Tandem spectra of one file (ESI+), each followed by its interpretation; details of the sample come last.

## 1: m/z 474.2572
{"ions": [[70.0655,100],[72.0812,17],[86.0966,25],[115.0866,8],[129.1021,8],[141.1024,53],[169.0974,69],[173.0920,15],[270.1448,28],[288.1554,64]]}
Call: Best ion formula, uncertain: C20H36N5O8+. Confidence 0.67. It comes off at 27 s.
Structure candidates for C20H35N5O8 [M+H]+, most likely first: CC(NC(=O)C1CCCN1C(=O)C(CO)NC(=O)C(N)C(C)C)C(=O)NC(C(=O)O)C(C)O (in silico) (15%); none of these (85%)
Peak formulas, by exact mass: 288.1554 C12H22N3O5+; 270.1448 C12H20N3O4+; 173.0920 C7H13N2O3+; 169.0974 C8H13N2O2+; 141.1024 C7H13N2O+; 129.1021 C6H13N2O+; 115.0866 C5H11N2O+; 86.0966 C5H12N+; 72.0812 C4H10N+; 70.0655 C4H8N+

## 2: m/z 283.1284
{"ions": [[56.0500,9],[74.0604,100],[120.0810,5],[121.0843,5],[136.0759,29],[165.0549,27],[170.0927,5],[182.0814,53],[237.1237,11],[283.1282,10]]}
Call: [M+H]+ of C13H18N2O5; probably Thr-Tyr, CC(O)C(N)C(=O)NC(Cc1ccc(O)cc1)C(=O)O or a near isomer. Class: Carboxylic acids and derivatives. Confidence 0.76. It comes off at 26 s.
Structure candidates for C13H18N2O5 [M+H]+, most likely first: Thr-Tyr, CC(O)C(N)C(=O)NC(Cc1ccc(O)cc1)C(=O)O (76%); none of these (24%)
Peak formulas, by exact mass: 283.1282 C13H19N2O5+ (precursor); 237.1237 C12H17N2O3+ (loss of CH2O2); 182.0814 C9H12NO3+; 165.0549 C9H9O3+; 136.0759 C8H10NO+; 120.0810 C8H10N+; 74.0604 C3H8NO+; 56.0500 C3H6N+

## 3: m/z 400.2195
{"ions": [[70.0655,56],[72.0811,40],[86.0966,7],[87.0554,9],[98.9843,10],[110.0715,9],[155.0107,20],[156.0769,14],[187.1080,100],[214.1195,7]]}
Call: Likely formula C17H29N5O6 ([M+H]+, ion C17H30N5O6+). Confidence 0.90. It comes off at 25 s.
Structure candidates for C17H29N5O6 [M+H]+, most likely first: CC(NC(=O)C1CCCN1C(=O)C(CC(N)=O)NC(=O)C(N)C(C)C)C(=O)O (in silico) (15%); none of these (85%)
Peak formulas, by exact mass: 214.1195 C9H16N3O3+; 187.1080 C8H15N2O3+; 156.0769 C6H10N3O2+; 110.0715 C5H8N3+; 87.0554 C3H7N2O+; 86.0966 C5H12N+; 72.0811 C4H10N+; 70.0655 C4H8N+

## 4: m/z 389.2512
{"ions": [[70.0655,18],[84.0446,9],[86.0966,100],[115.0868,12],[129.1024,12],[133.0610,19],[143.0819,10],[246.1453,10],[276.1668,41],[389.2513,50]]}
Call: Best ion formula, uncertain: C16H33N6O5+. Confidence 0.62. It comes off at 28 s.
Peak formulas, by exact mass: 389.2513 C16H33N6O5+ (precursor); 276.1668 C10H22N5O4+; 246.1453 C10H20N3O4+; 143.0819 C6H11N2O2+; 133.0610 C4H9N2O3+; 129.1024 C6H13N2O+; 115.0868 C5H11N2O+; 86.0966 C5H12N+; 84.0446 C4H6NO+; 70.0655 C4H8N+

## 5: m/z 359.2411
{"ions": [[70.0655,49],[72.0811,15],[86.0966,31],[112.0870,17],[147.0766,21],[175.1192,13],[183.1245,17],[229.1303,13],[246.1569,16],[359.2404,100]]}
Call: [M+H]+ of C15H30N6O4; a weak lead is Arg-Ala-Ile, CCC(C)C(NC(=O)C(C)NC(=O)C(N)CCCN=C(N)N)C(=O)O or something close to it. Confidence 0.52. It comes off at 25 s.
Structure candidates for C15H30N6O4 [M+H]+, most likely first: Arg-Ala-Ile, CCC(C)C(NC(=O)C(C)NC(=O)C(N)CCCN=C(N)N)C(=O)O (27%); Arg-Ala-Leu, CC(C)CC(NC(=O)C(C)NC(=O)C(N)CCCN=C(N)N)C(=O)O (4%); none of these (69%)
Peak formulas, by exact mass: 359.2404 C15H31N6O4+ (precursor); 246.1569 C9H20N5O3+; 229.1303 C9H17N4O3+; 183.1245 C8H15N4O+; 175.1192 C6H15N4O2+; 147.0766 C5H11N2O3+; 112.0870 C5H10N3+; 86.0966 C5H12N+; 72.0811 C4H10N+; 70.0655 C4H8N+

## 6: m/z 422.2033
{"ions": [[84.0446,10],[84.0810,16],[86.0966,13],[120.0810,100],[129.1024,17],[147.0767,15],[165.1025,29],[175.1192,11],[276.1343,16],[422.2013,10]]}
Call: [M+H]+ of C19H27N5O6; probably Phe-Gln-Gln, NC(=O)CCC(NC(=O)C(CCC(N)=O)NC(=O)C(N)Cc1ccccc1)C(=O)O or a near isomer. Confidence 0.76. It comes off at 27 s.
Structure candidates for C19H27N5O6 [M+H]+, most likely first: Phe-Gln-Gln, NC(=O)CCC(NC(=O)C(CCC(N)=O)NC(=O)C(N)Cc1ccccc1)C(=O)O (76%); none of these (24%)
Peak formulas, by exact mass: 422.2013 C19H28N5O6+ (precursor); 276.1343 C14H18N3O3+; 175.1192 C6H15N4O2+; 165.1025 C9H13N2O+; 147.0767 C5H11N2O3+; 129.1024 C6H13N2O+; 120.0810 C8H10N+; 86.0966 C5H12N+; 84.0810 C5H10N+; 84.0446 C4H6NO+

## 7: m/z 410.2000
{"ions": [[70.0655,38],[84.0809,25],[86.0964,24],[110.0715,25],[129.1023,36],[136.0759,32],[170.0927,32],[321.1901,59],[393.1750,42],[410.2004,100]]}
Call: Likely formula C16H29N5O6 ([M+Na]+, ion C16H29N5NaO6+). This scan alone may not settle the call. Confidence 0.90. It comes off at 28 s.
Peak formulas, by exact mass: 410.2004 C16H29N5NaO6+ (precursor); 393.1750 C16H26N4NaO6+ (loss of NH3); 321.1901 C14H26N4NaO3+ (loss of C2H3NO3); 170.0927 C7H12N3O2+; 136.0759 C8H10NO+; 129.1023 C6H13N2O+; 110.0715 C5H8N3+; 86.0964 C5H12N+; 84.0809 C5H10N+; 70.0655 C4H8N+

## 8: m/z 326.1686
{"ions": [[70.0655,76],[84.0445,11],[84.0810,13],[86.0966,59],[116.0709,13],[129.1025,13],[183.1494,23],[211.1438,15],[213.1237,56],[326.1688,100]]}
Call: Likely formula C13H25N3O5 ([M+Na]+, ion C13H25N3NaO5+). This scan alone may not settle the call. Confidence 0.81. It comes off at 35 s.
Peak formulas, by exact mass: 326.1688 C13H25N3NaO5+ (precursor); 213.1237 C10H17N2O3+; 211.1438 C11H19N2O2+; 183.1494 C10H19N2O+; 129.1025 C6H13N2O+; 116.0709 C5H10NO2+; 86.0966 C5H12N+; 84.0810 C5H10N+; 84.0445 C4H6NO+; 70.0655 C4H8N+

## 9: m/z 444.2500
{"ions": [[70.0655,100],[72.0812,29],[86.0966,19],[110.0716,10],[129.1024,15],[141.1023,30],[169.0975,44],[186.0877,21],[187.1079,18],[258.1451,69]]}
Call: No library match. Candidate ion formulas, none certain: C24H34N3O5+, score 0.17. Low-mass fragments fit 169.0975 C8H13N2O2+, 141.1023 C7H13N2O+, 129.1024 C6H13N2O+, 110.0716 C5H8N3+, 86.0966 C5H12N+, 72.0812 C4H10N+, 70.0655 C4H8N+. Possible markers: 86.0966 (leucine or isoleucine immonium), 70.0655 (proline immonium). It comes off at 29 s.

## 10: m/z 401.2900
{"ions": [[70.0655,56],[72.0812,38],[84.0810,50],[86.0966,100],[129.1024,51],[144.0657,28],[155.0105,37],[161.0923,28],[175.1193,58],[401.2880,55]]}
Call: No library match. Formula: undetermined. Low-mass fragments fit 161.0923 C6H13N2O3+, 144.0657 C6H10NO3+, 129.1024 C6H13N2O+, 86.0966 C5H12N+, 84.0810 C5H10N+, 72.0812 C4H10N+, 70.0655 C4H8N+. Possible markers: 86.0966 (leucine or isoleucine immonium), 84.0810 (lysine or pipecolate immonium), 70.0655 (proline immonium). It comes off at 29 s.

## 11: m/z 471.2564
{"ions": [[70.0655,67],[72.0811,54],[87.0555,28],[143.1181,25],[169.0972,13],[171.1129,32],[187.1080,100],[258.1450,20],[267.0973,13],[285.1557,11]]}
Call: Likely formula C20H34N6O7 ([M+H]+, ion C20H35N6O7+). Confidence 0.89. It comes off at 30 s.
Peak formulas, by exact mass: 285.1557 C12H21N4O4+; 267.0973 C12H15N2O5+; 258.1450 C11H20N3O4+; 187.1080 C8H15N2O3+; 171.1129 C8H15N2O2+; 169.0972 C8H13N2O2+; 143.1181 C7H15N2O+; 87.0555 C3H7N2O+; 72.0811 C4H10N+; 70.0655 C4H8N+

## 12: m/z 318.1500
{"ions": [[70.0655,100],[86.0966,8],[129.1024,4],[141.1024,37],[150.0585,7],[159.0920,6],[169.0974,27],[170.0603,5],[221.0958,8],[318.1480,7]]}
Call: [M+H]+ of C13H23N3O4S; a weak lead is Pro-Ala-Met, CSCCC(NC(=O)C(C)NC(=O)C1CCCN1)C(=O)O or something close to it. Class: Carboxylic acids and derivatives. Confidence 0.54. It comes off at 34 s.
Structure candidates for C13H23N3O4S [M+H]+, most likely first: Pro-Ala-Met, CSCCC(NC(=O)C(C)NC(=O)C1CCCN1)C(=O)O (54%); none of these (46%)
Peak formulas, by exact mass: 318.1480 C13H24N3O4S+ (precursor); 221.0958 C8H17N2O3S+ (loss of C5H7NO); 169.0974 C8H13N2O2+; 159.0920 C10H11N2+; 150.0585 C5H12NO2S+; 141.1024 C7H13N2O+; 86.0966 C5H12N+; 70.0655 C4H8N+

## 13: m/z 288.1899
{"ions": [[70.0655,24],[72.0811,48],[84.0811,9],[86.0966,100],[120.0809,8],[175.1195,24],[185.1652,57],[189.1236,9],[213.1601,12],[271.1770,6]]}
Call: [M+H]+ of C13H25N3O4; a weak lead is Ile-Val-Gly, CCC(C)C(N)C(=O)NC(C(=O)NCC(=O)O)C(C)C or something close to it. Confidence 0.51. It comes off at 35 s.
Structure candidates for C13H25N3O4 [M+H]+, most likely first: Ile-Val-Gly, CCC(C)C(N)C(=O)NC(C(=O)NCC(=O)O)C(C)C (43%); Val-Ile-Gly, CCC(C)C(NC(=O)C(N)C(C)C)C(=O)NCC(=O)O (4%); none of these (53%)
Peak formulas, by exact mass: 213.1601 C11H21N2O2+ (loss of C2H5NO2); 189.1236 C8H17N2O3+ (loss of C5H9NO); 185.1652 C10H21N2O+; 120.0809 C8H10N+; 86.0966 C5H12N+; 84.0811 C5H10N+; 72.0811 C4H10N+; 70.0655 C4H8N+

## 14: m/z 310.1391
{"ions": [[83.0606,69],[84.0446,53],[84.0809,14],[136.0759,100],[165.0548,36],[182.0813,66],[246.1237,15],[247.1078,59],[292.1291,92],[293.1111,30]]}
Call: [M+H]+ of C14H19N3O5; probably Gln-Tyr, NC(=O)CCC(N)C(=O)NC(Cc1ccc(O)cc1)C(=O)O or a near isomer. Class: Carboxylic acids and derivatives. Confidence 0.72. It comes off at 25 s.
Structure candidates for C14H19N3O5 [M+H]+, most likely first: Gln-Tyr, NC(=O)CCC(N)C(=O)NC(Cc1ccc(O)cc1)C(=O)O (72%); NC(=O)CCC(N)C(=O)OC(=O)C(N)Cc1ccc(O)cc1 (4%); none of these (24%)
Peak formulas, by exact mass: 292.1291 C14H18N3O4+ (loss of H2O); 247.1078 C13H15N2O3+ (loss of CH5NO2); 246.1237 C13H16N3O2+ (loss of CH2O2 + H2O); 182.0813 C9H12NO3+; 165.0548 C9H9O3+; 136.0759 C8H10NO+; 84.0809 C5H10N+; 84.0446 C4H6NO+; 83.0606 C4H7N2+

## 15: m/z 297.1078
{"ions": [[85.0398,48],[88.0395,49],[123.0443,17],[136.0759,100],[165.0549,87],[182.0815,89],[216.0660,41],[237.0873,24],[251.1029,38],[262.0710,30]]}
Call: [M+H]+ of C13H16N2O6; probably Aspartyltyrosine, NC(CC(=O)O)C(=O)NC(Cc1ccc(O)cc1)C(=O)O or a near isomer. Confidence 0.72. It comes off at 27 s.
Structure candidates for C13H16N2O6 [M+H]+, most likely first: Aspartyltyrosine, NC(CC(=O)O)C(=O)NC(Cc1ccc(O)cc1)C(=O)O (72%); NC(CC(=O)NC(Cc1ccc(O)cc1)C(=O)O)C(=O)O (4%); none of these (24%)
Peak formulas, by exact mass: 262.0710 C13H12NO5+ (loss of H2O + NH3); 251.1029 C12H15N2O4+ (loss of CH2O2); 237.0873 C11H13N2O4+ (loss of C2H4O2); 216.0660 C12H10NO3+ (loss of CH7NO3); 182.0815 C9H12NO3+; 165.0549 C9H9O3+; 136.0759 C8H10NO+; 123.0443 C7H7O2+; 88.0395 C3H6NO2+; 85.0398 C3H5N2O+

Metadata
Organism or sample type: Mus musculus
Acquired on: Q Exactive
Method: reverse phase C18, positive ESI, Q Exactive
Extract: methanol-water (1:1)
Material: stomach
Project: ABX 3D Mouse Plates 1-16
Tags: 3DMouse
Accession: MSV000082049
